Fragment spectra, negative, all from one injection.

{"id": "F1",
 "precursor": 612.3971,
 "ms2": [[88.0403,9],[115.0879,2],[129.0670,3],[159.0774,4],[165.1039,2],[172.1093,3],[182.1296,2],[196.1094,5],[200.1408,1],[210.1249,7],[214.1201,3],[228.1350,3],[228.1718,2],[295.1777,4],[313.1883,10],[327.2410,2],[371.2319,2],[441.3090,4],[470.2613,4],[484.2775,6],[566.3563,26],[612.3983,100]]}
C30H54N5O8-; most likely C30H55N5O8 as [M-H]-. No structure assigned.
Peak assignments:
- 612.3983 C30H54N5O8- (precursor)
- 566.3563 C28H48N5O7- loss of C2H6O
- 484.2775 C22H38N5O7-
- 470.2613 C21H36N5O7-
- 441.3090 C22H41N4O5-
- 327.2410 C16H31N4O3-
- 313.1883 C14H25N4O4-
- 295.1777 C14H23N4O3-
- 228.1718 C11H22N3O2-
- 228.1350 C10H18N3O3-
- 214.1201 C9H16N3O3-
- 210.1249 C10H16N3O2-
- 200.1408 C9H18N3O2-
- 196.1094 C9H14N3O2-
- 182.1296 C9H16N3O-
- 172.1093 C7H14N3O2-
- 165.1039 C9H13N2O-
- 159.0774 C6H11N2O3-
- 129.0670 C5H9N2O2-
- 115.0879 C5H11N2O-
- 88.0403 C3H6NO2-

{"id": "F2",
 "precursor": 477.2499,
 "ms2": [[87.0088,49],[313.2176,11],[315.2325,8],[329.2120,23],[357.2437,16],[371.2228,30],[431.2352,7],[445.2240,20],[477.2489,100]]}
Ion formula probably C26H37O8-.
Peak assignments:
- 477.2489 C26H37O8- (precursor)
- 445.2240 C25H33O7- loss of CH4O
- 371.2228 C23H31O4-
- 357.2437 C23H33O3-
- 329.2120 C21H29O3-
- 315.2325 C21H31O2-
- 313.2176 C21H29O2-
- 87.0088 C3H3O3-

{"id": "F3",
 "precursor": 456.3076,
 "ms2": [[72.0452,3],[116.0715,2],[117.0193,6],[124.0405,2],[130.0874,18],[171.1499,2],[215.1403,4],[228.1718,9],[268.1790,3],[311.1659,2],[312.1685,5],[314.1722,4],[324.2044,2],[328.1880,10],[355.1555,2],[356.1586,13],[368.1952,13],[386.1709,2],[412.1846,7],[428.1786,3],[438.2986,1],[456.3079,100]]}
C23H42N3O6-; most likely C23H43N3O6 as [M-H]-. No structure assigned.
Peak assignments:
- 456.3079 C23H42N3O6- (precursor)
- 438.2986 C23H40N3O5- loss of H2O
- 368.1952 C18H28N2O6-•
- 328.1880 C15H26N3O5-
- 314.1722 C14H24N3O5-
- 312.1685 C15H24N2O5-•
- 268.1790 C14H24N2O3-•
- 228.1718 C11H22N3O2-
- 215.1403 C10H19N2O3-
- 171.1499 C9H19N2O-
- 130.0874 C6H12NO2-
- 124.0405 C6H6NO2-
- 117.0193 C4H5O4-
- 116.0715 C5H10NO2-
- 72.0452 C3H6NO-

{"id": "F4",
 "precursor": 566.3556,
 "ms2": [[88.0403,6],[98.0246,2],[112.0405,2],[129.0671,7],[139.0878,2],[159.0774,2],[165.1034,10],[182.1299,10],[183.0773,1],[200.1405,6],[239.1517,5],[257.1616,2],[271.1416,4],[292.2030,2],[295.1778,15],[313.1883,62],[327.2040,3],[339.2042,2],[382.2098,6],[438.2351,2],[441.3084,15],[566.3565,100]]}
C28H48N5O7-; most likely C28H49N5O7 as [M-H]-. No structure assigned. Class: Peptidomimetics.
Possible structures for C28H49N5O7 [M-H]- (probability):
- 0.08 Isariin C, CCCCCCC1CC(=O)NCC(=O)NC(C(C)C)C(=O)NC(CC(C)C)C(=O)NC(C)C(=O)NC(C)C(=O)O1
- 0.03 CCCCCCCC1OC(=O)C(C)NC(=O)C(C)NC(=O)C(CC(C)C)NC(=O)C(C(C)C)NC(=O)CNC1=O (in silico)
- 0.89 none of these
Peak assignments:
- 566.3565 C28H48N5O7- (precursor)
- 441.3084 C22H41N4O5-
- 382.2098 C17H28N5O5-
- 327.2040 C15H27N4O4-
- 313.1883 C14H25N4O4-
- 295.1778 C14H23N4O3-
- 271.1416 C11H19N4O4-
- 239.1517 C11H19N4O2-
- 200.1405 C9H18N3O2-
- 182.1299 C9H16N3O-
- 165.1034 C9H13N2O-
- 129.0671 C5H9N2O2-
- 88.0403 C3H6NO2-

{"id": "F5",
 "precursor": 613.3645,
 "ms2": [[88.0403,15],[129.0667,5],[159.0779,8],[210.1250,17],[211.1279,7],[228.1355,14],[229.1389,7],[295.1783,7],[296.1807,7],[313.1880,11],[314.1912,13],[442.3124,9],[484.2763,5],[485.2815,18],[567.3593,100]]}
Ion formula probably C29H50N5O9-. What was isolated is the M+1 isotope of that ion.

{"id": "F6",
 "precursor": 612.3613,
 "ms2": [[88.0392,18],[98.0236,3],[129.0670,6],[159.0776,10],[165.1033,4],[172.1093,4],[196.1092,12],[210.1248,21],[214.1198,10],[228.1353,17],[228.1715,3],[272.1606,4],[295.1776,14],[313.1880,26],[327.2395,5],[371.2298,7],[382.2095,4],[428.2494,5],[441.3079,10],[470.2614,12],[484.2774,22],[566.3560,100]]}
Ion formula probably C29H50N5O9-.
Peak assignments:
- 566.3560 C28H48N5O7- loss of CH2O2
- 484.2774 C22H38N5O7-
- 470.2614 C21H36N5O7-
- 327.2395 C16H31N4O3-
- 313.1880 C14H25N4O4-
- 295.1776 C14H23N4O3-
- 228.1353 C10H18N3O3-
- 214.1198 C9H16N3O3-
- 210.1248 C10H16N3O2-
- 196.1092 C9H14N3O2-
- 172.1093 C7H14N3O2-
- 159.0776 C6H11N2O3-
- 129.0670 C5H9N2O2-

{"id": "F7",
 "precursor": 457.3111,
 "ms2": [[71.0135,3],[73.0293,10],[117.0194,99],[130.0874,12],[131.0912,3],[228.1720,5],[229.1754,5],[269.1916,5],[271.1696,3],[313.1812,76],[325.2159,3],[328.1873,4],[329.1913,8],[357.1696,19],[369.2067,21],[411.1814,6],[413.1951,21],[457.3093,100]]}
C23H42N3O6-; most likely C23H43N3O6 as [M-H]-. No structure assigned. What was isolated is the M+1 isotope of that ion.

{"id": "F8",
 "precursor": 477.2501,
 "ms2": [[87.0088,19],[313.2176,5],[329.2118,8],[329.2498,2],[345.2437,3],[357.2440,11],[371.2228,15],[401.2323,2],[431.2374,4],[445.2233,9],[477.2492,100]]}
Ion formula probably C26H37O8-.
Peak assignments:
- 477.2492 C26H37O8- (precursor)
- 445.2233 C25H33O7- loss of CH4O
- 401.2323 C24H33O5- loss of C2H4O3
- 371.2228 C23H31O4-
- 357.2440 C23H33O3-
- 345.2437 C22H33O3-
- 329.2118 C21H29O3-
- 313.2176 C21H29O2-
- 87.0088 C3H3O3-
